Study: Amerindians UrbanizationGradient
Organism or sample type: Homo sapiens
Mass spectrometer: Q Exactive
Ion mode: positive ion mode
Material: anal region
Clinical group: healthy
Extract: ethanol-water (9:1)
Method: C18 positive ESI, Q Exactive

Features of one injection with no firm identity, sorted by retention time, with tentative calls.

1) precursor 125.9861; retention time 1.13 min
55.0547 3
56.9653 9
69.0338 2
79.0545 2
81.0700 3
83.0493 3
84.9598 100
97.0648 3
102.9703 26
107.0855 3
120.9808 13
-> Probably not a sample metabolite as such: calcium adduct ion, CaC3H4NO2+.

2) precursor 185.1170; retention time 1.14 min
79.0544 7 C6H7+ (loss of C4H10O3)
81.0701 9 C6H9+ (loss of C4H8O3)
84.9598 100
85.0649 24 C5H9O+ (loss of C5H8O2)
93.0698 9 C7H9+ (loss of C3H8O3)
95.0856 11 C7H11+ (loss of C3H6O3)
97.0649 11 C6H9O+ (loss of C4H8O2)
102.9702 25
107.0855 15 C8H11+ (loss of C2H6O3)
109.0648 21 C7H9O+ (loss of C3H8O2)
111.0804 14 C7H11O+ (loss of C3H6O2)
117.9796 7
120.9808 12
121.0648 16 C8H9O+ (loss of C2H8O2)
121.1012 11
123.0802 9
125.0598 40 C7H9O2+ (loss of C3H8O)
125.0961 21
125.9863 9
139.0754 12 C8H11O2+ (loss of C2H6O)
139.1117 9 C9H15O+ (loss of CH2O2)
143.9969 25
149.0599 12
149.0961 10 C10H13O+ (loss of 2 H2O)
153.0548 13
162.0075 12
167.0703 8
167.1067 18 C10H15O2+ (loss of H2O)
-> Ion C10H17O3+, likely [M+H]+ of C10H16O3; structure open.

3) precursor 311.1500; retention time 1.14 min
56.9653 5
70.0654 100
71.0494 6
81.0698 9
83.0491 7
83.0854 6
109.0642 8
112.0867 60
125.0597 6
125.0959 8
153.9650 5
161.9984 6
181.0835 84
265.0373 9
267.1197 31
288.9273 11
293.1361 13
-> Small ions: 112.0867 C5H10N3+, 83.0854 C6H11+, 81.0698 C6H9+, 71.0494 C4H7O+, 70.0654 C4H8N+. Commonly read as 70.0654 (proline immonium), though other structures fit. No formula scored well. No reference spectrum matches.
